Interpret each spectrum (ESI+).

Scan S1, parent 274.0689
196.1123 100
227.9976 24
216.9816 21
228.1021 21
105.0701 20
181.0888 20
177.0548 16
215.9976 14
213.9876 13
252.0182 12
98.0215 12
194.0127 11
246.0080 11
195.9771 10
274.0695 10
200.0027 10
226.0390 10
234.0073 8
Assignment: Ion formula probably C12H13NNaO5+. Another ion of the same compound would help confirm this. Much of the strong signal is not assigned to this ion. CE 30.

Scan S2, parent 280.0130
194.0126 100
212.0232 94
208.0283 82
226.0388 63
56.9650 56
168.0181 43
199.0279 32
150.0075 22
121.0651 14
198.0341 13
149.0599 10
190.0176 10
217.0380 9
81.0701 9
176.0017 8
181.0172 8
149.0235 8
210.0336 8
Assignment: Reads as calcium adduct ion (CaC10H10NO6+). Estimated probability 0.69. CE 50.

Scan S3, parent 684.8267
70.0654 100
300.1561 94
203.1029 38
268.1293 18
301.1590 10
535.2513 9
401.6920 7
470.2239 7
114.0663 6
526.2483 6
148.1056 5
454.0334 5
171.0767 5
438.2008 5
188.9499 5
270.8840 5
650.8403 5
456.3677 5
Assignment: Low-mass fragments fit 171.0767 C7H11N2O3+, 114.0663 C4H8N3O+, 70.0654 C4H8N+. CE 30.

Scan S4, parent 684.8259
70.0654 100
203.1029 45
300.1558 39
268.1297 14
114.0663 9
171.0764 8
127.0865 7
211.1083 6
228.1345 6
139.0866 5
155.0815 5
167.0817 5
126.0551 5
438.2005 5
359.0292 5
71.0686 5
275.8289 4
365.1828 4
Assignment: Low-mass fragments fit 171.0764 C7H11N2O3+, 167.0817 C8H11N2O2+, 155.0815 C7H11N2O2+, 139.0866 C7H11N2O+, 127.0865 C6H11N2O+, 126.0551 C6H8NO2+, 114.0663 C4H8N3O+, 70.0654 C4H8N+. CE 40.

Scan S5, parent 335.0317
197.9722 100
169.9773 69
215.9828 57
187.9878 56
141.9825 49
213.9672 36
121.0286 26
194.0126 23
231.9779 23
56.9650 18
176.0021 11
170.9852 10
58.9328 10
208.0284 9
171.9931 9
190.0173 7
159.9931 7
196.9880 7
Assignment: Likely inorganic or metal-containing ion. Estimated probability 0.80. CE 80.

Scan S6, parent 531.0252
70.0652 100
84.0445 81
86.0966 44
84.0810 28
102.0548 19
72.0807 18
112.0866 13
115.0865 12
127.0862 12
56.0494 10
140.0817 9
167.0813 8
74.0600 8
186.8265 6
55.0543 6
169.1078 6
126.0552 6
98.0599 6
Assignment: Low-mass fragments fit 115.0865 C5H11N2O+, 102.0548 C4H8NO2+, 86.0966 C5H12N+, 84.0810 C5H10N+, 84.0445 C4H6NO+, 72.0807 C4H10N+, 70.0652 C4H8N+, 56.0494 C3H6N+. CE 80.

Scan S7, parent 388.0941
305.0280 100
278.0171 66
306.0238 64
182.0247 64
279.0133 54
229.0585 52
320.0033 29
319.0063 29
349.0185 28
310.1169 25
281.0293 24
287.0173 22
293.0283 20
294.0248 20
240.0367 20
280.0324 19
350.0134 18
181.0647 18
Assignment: The ion is C16H19N3NaO5S+. A better scan would help confirm this. Much of the strong signal is not assigned to this ion. CE 40.

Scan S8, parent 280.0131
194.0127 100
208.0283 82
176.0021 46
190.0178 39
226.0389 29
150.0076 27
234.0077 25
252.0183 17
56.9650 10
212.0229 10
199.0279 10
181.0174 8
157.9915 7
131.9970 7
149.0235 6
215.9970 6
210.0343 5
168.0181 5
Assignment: Reads as calcium adduct ion (CaC10H10NO6+). Estimated probability 0.69. CE 40.

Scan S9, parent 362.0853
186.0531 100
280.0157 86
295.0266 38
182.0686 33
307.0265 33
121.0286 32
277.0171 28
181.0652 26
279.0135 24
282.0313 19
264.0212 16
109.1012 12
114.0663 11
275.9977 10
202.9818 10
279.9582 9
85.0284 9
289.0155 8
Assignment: Losses from the precursor: C6H8O6 to 186.0531. Ion formula probably C15H17NNaO8+. A better scan would help confirm this. CE 40.

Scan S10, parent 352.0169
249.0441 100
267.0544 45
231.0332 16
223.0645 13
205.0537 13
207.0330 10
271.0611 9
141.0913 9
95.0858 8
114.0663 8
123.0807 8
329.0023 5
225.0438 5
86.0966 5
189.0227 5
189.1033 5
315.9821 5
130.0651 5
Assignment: Low-mass fragments fit 141.0913 C8H13O2+, 123.0807 C8H11O+, 114.0663 C4H8N3O+, 95.0858 C7H11+. CE 40.

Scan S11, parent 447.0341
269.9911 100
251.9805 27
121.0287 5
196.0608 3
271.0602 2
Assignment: Likely inorganic or metal-containing ion. A better scan would help confirm this. Estimated probability 0.78. CE 25.

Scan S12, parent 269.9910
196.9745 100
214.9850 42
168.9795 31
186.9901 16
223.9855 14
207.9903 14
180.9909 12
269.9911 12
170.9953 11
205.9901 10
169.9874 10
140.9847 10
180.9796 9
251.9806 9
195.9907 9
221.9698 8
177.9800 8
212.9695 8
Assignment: Likely inorganic or metal-containing ion. Estimated probability 0.80. CE 40.

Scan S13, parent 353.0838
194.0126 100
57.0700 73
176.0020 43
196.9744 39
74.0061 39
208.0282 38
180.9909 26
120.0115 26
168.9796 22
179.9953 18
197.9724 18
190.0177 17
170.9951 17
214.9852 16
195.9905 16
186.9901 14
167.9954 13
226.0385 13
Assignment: Reads as calcium adduct ion (CaC14H21N2O4S+). Estimated probability 0.64. CE 50.

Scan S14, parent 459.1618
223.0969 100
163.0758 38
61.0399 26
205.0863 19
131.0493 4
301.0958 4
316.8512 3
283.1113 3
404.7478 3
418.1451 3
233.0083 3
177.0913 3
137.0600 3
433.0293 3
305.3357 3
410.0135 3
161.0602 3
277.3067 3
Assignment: Ranked ion formulas (unconfirmed): C19H27N2O11+ (68% of fragment height). The first would be C19H26N2O11 as [M+H]+. Under C19H27N2O11+: fragment formulas: 223.0969 C12H15O4+, 205.0863 C12H13O3+, 163.0758 C10H11O2+, 131.0493 C9H7O+. CE 30.

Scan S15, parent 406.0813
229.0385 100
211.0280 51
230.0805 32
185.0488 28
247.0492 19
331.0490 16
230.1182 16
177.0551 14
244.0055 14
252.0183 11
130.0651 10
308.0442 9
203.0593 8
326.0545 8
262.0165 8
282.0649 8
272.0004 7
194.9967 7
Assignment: Reads as calcium adduct ion (CaC17H20NO8+). A better scan would help confirm this. Estimated probability 0.79. CE 30.

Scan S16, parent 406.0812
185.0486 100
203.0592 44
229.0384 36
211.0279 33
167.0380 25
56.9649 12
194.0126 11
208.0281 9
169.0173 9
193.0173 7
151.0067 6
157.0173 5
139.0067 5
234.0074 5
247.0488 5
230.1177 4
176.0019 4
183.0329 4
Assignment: Reads as calcium adduct ion (CaC17H20NO8+). Estimated probability 0.81. CE 50.

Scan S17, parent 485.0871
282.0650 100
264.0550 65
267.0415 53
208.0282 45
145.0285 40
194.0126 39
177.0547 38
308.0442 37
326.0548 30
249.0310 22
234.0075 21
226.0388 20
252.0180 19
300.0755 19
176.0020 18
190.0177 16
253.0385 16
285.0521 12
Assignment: Likely metal adduct ion. Estimated probability 0.50. CE 50.

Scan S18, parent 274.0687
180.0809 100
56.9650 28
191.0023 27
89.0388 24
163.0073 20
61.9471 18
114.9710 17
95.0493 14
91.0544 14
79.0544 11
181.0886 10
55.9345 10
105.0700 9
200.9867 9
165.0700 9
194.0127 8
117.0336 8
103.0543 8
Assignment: Ion formula probably C12H13NNaO5+. Another ion of the same compound would help confirm this. Much of the strong signal is not assigned to this ion. CE 80.

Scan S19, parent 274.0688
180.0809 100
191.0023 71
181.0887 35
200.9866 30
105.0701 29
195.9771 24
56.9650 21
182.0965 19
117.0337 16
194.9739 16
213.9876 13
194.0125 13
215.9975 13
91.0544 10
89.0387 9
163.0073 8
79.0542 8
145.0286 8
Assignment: Ion formula probably C12H13NNaO5+. Another ion of the same compound would help confirm this. Much of the strong signal is not assigned to this ion. CE 60.

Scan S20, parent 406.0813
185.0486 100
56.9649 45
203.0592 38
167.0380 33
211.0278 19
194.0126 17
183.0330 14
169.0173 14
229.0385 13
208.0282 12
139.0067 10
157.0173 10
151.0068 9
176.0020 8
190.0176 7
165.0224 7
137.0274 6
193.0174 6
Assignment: Reads as calcium adduct ion (CaC17H20NO8+). Estimated probability 0.81. CE 60.

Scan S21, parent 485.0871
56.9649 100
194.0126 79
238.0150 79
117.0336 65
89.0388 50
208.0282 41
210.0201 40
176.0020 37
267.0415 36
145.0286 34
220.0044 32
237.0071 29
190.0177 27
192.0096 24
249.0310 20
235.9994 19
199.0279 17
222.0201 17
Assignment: Low-mass fragments fit 89.0388 C7H5+. CE 80.

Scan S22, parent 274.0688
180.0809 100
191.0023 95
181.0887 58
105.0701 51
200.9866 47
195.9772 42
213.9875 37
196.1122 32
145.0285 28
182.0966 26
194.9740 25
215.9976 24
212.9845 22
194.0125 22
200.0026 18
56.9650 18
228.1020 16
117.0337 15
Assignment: Ion formula probably C12H13NNaO5+. Another ion of the same compound would help confirm this. Much of the strong signal is not assigned to this ion. CE 50.

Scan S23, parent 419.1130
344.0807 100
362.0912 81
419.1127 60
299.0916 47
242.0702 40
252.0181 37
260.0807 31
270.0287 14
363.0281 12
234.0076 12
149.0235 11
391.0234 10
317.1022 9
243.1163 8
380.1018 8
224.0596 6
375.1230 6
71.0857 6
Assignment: Reads as calcium adduct ion (CaC18H23N2O7+). A better scan would help confirm this. Estimated probability 0.76. CE 25.

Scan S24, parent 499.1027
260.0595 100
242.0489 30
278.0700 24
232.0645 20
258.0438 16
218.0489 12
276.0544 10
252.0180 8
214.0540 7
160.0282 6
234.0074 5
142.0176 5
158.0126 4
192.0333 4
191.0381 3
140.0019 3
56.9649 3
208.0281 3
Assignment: Reads as calcium adduct ion (CaC16H29NO12S+). Estimated probability 0.54. CE 50.

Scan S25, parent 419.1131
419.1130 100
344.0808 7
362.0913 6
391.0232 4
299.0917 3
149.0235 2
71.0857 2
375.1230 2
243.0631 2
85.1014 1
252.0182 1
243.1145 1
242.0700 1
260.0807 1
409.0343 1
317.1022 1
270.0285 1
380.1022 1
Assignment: Reads as calcium adduct ion (CaC18H23N2O7+). A better scan would help confirm this. Estimated probability 0.76. CE 15.

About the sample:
Species named by the depositors: Homo sapiens
Title: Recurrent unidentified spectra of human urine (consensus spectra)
